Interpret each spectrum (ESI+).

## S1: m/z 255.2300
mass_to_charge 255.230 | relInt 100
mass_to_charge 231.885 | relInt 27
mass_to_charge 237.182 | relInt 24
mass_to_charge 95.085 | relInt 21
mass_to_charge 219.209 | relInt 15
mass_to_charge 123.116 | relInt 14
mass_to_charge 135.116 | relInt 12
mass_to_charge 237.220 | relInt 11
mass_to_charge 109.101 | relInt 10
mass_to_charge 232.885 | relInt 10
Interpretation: Ion formula C16H31O2+; adduct and structure open. This scan alone may not settle the call. RT 1.2 min.

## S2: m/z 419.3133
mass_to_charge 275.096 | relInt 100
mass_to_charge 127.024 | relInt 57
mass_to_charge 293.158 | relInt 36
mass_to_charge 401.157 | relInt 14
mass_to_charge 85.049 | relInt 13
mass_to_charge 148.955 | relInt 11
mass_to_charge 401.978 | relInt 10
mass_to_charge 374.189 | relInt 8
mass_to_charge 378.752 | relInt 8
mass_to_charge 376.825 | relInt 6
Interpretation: Ion formula probably C26H43O4+. This scan alone may not settle the call. Much of the strong signal is not assigned to this ion. RT 1.3 min.

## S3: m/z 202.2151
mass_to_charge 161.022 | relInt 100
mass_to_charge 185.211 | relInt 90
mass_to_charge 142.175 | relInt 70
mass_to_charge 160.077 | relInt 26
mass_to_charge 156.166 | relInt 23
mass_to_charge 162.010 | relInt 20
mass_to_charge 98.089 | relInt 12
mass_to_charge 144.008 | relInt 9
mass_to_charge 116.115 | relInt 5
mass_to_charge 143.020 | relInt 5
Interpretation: Ion formula probably C12H28NO+. Much of the strong signal is not assigned to this ion. RT 1.4 min.

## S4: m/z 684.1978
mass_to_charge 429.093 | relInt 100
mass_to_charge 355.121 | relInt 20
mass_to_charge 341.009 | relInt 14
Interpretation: Likely siloxane background ion. This scan alone may not settle the call. RT 1.5 min.

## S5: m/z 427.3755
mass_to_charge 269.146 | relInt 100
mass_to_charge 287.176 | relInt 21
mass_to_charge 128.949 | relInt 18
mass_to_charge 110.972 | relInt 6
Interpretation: Ion formula C26H51O4+; adduct and structure open. This scan alone may not settle the call. Much of the strong signal is not assigned to this ion. RT 1.5 min.

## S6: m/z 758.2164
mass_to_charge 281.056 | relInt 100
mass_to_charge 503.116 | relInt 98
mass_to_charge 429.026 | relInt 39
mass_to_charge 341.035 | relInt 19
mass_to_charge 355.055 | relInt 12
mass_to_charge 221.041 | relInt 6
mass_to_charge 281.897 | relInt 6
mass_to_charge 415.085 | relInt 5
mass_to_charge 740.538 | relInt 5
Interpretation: Likely siloxane background ion. This scan alone may not settle the call. RT 1.8 min.

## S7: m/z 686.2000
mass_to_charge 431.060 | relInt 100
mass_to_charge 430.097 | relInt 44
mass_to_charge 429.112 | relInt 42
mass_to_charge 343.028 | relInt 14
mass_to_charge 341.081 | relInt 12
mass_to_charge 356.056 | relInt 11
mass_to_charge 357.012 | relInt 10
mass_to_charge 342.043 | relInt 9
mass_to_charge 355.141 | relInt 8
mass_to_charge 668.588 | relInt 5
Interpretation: Candidate ion formulas, none certain: C26H41NO18P+ (score 0.21, explains 83%). RT 1.8 min.

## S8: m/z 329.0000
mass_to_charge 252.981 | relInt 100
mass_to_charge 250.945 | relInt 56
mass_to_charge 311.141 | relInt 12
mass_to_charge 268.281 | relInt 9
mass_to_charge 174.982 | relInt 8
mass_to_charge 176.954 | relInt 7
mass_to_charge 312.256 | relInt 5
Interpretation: Ion formula C10H14KN2O4S2+; adduct and structure open. This scan alone may not settle the call. RT 2.0 min.

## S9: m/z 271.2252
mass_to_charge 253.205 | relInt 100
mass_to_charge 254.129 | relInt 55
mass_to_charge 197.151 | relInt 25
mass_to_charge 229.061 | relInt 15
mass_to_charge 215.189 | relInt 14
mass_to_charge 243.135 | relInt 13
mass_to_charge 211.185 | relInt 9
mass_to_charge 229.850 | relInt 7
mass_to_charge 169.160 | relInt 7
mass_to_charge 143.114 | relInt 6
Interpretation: Ion formula probably C16H31O3+. This scan alone may not settle the call. Much of the strong signal is not assigned to this ion. RT 2.0 min.

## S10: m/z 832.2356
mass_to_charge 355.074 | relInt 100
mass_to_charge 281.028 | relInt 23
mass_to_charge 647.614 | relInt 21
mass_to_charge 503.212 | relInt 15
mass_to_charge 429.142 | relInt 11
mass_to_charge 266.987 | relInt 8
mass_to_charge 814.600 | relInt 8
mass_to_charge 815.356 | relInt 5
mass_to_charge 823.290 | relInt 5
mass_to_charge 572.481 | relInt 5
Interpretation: Likely siloxane background ion. This scan alone may not settle the call. RT 2.1 min.

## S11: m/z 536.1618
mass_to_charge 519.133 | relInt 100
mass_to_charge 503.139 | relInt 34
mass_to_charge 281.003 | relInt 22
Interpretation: Likely siloxane background ion. This scan alone may not settle the call. RT 2.2 min.

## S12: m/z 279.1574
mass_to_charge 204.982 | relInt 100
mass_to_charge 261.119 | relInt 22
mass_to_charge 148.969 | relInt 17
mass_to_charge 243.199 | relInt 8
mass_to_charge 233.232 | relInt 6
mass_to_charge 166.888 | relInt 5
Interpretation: Ion formula C16H23O4+; adduct and structure open. This scan alone may not settle the call. Much of the strong signal is not assigned to this ion. RT 2.4 min.

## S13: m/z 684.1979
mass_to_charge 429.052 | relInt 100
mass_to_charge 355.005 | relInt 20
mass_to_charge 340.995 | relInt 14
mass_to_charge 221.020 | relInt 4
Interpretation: Likely siloxane background ion. This scan alone may not settle the call. RT 2.5 min.

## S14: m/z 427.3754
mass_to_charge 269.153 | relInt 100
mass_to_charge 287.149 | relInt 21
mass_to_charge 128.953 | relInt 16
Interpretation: Ion formula C26H51O4+; adduct and structure open. This scan alone may not settle the call. Much of the strong signal is not assigned to this ion. RT 2.5 min.

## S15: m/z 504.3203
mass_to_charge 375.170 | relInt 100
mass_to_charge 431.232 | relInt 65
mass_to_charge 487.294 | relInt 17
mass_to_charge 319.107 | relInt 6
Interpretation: Ion formula probably C29H47NO4P+. RT 2.8 min.
Chance of each structure for C29H43O4P [M+NH4]+: CC(C)(C)c1cc2c(c(C(C)(C)C)c1)OP(=O)(O)Oc1c(cc(C(C)(C)C)cc1C(C)(C)C)C2 0.29; something else 0.71
Peak assignments: m/z 319.107 C17H20O4P+; m/z 375.170 C21H28O4P+; m/z 431.232 C25H36O4P+; m/z 487.294 C29H44O4P+

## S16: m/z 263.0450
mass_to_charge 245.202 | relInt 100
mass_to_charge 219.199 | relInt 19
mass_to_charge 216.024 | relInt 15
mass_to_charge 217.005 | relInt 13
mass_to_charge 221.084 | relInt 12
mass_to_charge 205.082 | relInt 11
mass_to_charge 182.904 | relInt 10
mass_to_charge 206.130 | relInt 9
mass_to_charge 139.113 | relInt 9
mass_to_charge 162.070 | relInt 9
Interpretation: Losses from the precursor: C2H6O to 217.005. RT 2.8 min.

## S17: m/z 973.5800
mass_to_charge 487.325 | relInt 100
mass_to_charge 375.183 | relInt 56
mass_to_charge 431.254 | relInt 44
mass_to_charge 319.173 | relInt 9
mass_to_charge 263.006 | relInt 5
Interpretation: Ion formula probably C58H87O8P2+. Another ion of the same compound would help confirm this. RT 2.8 min.

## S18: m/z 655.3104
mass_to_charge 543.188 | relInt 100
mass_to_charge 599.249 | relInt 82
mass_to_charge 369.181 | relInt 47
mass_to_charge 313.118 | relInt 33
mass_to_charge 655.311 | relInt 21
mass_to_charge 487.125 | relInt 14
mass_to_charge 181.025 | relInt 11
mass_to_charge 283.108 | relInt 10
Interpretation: Losses from the precursor: C4H8 to 599.249. Candidate ion formulas, none certain: C40H44N2NaO5+ (score 0.21, explains 100%). RT 3.0 min.

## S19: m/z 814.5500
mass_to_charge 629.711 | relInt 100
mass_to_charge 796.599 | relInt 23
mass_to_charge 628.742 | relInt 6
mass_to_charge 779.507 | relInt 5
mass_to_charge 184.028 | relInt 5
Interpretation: Ion formula probably C42H82NNaO10P+. This scan alone may not settle the call. Much of the strong signal is not assigned to this ion. RT 3.2 min.

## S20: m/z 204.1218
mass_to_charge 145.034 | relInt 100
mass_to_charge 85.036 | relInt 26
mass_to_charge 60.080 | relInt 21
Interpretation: Ion formula C9H18NO4+; adduct and structure open. This scan alone may not settle the call. Much of the strong signal is not assigned to this ion. RT 3.4 min.

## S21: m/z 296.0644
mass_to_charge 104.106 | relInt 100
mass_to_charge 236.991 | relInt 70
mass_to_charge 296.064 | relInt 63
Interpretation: [M+K]+ of C8H20NO6P; best candidate, uncertain: Glycero-3-phosphocholine, C[N+](C)(C)CCOP(=O)([O-])OCC(O)CO. This scan alone may not settle the call. RT 3.5 min.
Chance of each structure for C8H20NO6P [M+K]+: Glycero-3-phosphocholine, C[N+](C)(C)CCOP(=O)([O-])OCC(O)CO 0.63; something else 0.37
Peak assignments: m/z 104.106 C5H14NO+; m/z 236.991 C5H11KO6P+; m/z 296.064 C8H20KNO6P+ precursor

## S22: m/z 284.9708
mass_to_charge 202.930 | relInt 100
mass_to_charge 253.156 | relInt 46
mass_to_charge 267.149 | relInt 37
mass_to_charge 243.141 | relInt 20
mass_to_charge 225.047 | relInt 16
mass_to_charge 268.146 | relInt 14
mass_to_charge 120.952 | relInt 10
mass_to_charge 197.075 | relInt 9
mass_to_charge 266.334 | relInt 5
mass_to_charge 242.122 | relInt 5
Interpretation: Likely inorganic or metal-containing ion. This scan alone may not settle the call. RT 3.5 min.

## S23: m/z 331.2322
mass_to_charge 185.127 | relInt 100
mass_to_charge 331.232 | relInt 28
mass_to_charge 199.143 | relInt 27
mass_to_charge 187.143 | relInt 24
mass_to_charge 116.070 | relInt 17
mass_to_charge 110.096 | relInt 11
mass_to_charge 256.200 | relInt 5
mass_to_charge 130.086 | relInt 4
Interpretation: Low-mass fragments fit 116.070 C5H10NO2+, 110.096 C7H12N+. Candidate ion formulas, none certain: C15H31N4O4+ (score 0.19, explains 96%). RT 3.6 min.

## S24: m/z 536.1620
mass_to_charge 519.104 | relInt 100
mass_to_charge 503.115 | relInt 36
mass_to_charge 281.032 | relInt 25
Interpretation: Likely siloxane background ion. This scan alone may not settle the call. RT 3.7 min.

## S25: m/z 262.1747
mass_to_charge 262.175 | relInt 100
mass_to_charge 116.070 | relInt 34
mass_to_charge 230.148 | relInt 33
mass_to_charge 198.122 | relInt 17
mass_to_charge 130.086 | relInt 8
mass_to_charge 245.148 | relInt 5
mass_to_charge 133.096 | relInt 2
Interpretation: Likely formula C11H23N3O4 ([M+H]+, ion C11H24N3O4+). Class: Carboxylic acids and derivatives. RT 3.7 min.
Chance of each structure for C11H23N3O4 [M+H]+: COC(=O)NCCCCNCCCNC(=O)OC (in silico) 0.22; something else 0.78
Peak assignments: m/z 116.070 C5H10NO2+; m/z 130.086 C6H12NO2+; m/z 133.096 C5H13N2O2+; m/z 198.122 C9H16N3O2+; m/z 230.148 C10H20N3O3+; m/z 245.148 C11H21N2O4+; m/z 262.175 C11H24N3O4+ precursor

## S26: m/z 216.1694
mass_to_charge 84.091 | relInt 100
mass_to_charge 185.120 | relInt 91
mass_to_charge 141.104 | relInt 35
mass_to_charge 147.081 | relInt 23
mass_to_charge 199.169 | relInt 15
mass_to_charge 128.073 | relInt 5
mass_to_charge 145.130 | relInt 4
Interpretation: Ion formula C10H22N3O2+; adduct and structure open. This scan alone may not settle the call. Much of the strong signal is not assigned to this ion. RT 3.8 min.

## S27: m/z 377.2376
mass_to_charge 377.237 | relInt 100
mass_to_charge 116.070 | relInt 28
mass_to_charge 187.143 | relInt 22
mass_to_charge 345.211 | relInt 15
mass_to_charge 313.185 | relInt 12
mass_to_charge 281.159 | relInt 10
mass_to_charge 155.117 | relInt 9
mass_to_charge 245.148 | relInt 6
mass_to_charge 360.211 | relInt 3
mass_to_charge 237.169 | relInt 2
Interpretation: [M+H]+ of C16H32N4O6; best candidate, uncertain: COC(=O)NCCCNCCCCN(CCCNC(=O)OC)C(=O)OC. RT 3.8 min.
Chance of each structure for C16H32N4O6 [M+H]+: COC(=O)NCCCNCCCCN(CCCNC(=O)OC)C(=O)OC 0.70; something else 0.30
Peak assignments: m/z 116.070 C5H10NO2+; m/z 155.117 C8H15N2O+; m/z 187.143 C9H19N2O2+; m/z 245.148 C11H21N2O4+; m/z 281.159 C13H21N4O3+; m/z 313.185 C14H25N4O4+; m/z 345.211 C15H29N4O5+; m/z 360.211 C16H30N3O6+; m/z 377.237 C16H33N4O6+ precursor

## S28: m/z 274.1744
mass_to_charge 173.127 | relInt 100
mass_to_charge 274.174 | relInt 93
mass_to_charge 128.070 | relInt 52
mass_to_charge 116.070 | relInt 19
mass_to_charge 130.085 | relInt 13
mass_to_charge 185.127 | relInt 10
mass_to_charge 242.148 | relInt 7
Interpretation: Ion formula probably C12H24N3O4+. RT 3.9 min.
Peak assignments: m/z 116.070 C5H10NO2+; m/z 128.070 C6H10NO2+; m/z 130.085 C6H12NO2+; m/z 173.127 C8H17N2O2+; m/z 185.127 C9H17N2O2+; m/z 242.148 C11H20N3O3+; m/z 274.174 C12H24N3O4+ precursor

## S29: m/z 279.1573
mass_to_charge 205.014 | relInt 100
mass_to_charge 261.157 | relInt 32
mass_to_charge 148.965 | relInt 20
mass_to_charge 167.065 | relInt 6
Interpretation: Ion formula C16H23O4+; adduct and structure open. This scan alone may not settle the call. Much of the strong signal is not assigned to this ion. RT 4.0 min.

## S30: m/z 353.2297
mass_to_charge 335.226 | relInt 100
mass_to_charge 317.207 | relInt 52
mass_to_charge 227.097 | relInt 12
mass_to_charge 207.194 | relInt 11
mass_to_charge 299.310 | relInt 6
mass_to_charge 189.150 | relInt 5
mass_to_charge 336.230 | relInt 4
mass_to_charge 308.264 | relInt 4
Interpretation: Likely formula C20H32O5 ([M+H]+, ion C20H33O5+). Much of the strong signal is not assigned to this ion. RT 4.0 min.

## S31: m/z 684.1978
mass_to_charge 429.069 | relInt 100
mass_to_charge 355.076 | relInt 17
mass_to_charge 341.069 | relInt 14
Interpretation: Likely siloxane background ion. This scan alone may not settle the call. RT 4.0 min.

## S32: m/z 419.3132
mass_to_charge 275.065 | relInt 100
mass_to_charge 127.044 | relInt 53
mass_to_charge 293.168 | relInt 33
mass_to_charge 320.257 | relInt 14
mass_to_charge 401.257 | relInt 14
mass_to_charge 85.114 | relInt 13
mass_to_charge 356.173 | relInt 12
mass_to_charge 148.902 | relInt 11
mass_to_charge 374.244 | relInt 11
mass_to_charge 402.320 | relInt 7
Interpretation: Ion formula probably C26H43O4+. This scan alone may not settle the call. Much of the strong signal is not assigned to this ion. RT 4.1 min.

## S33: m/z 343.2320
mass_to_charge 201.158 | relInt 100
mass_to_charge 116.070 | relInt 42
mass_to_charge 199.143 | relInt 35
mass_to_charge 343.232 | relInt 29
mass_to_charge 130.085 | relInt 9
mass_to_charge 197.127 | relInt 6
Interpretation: Low-mass fragments fit 130.085 C6H12NO2+, 116.070 C5H10NO2+. Candidate ion formulas, none certain: C16H31N4O4+ (score 0.50, explains 100%). RT 4.2 min.

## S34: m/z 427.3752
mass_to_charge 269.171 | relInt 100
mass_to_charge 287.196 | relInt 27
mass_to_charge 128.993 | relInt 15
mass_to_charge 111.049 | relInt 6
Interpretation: Ion formula C26H51O4+; adduct and structure open. This scan alone may not settle the call. Much of the strong signal is not assigned to this ion. RT 4.3 min.

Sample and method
Sample origin: Mus musculus
Acquired on: LTQ Orbitrap Velos
Method: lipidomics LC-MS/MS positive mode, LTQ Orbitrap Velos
Time: 2 days
Treatment: mock infection (PBS)
Material: lung
Title: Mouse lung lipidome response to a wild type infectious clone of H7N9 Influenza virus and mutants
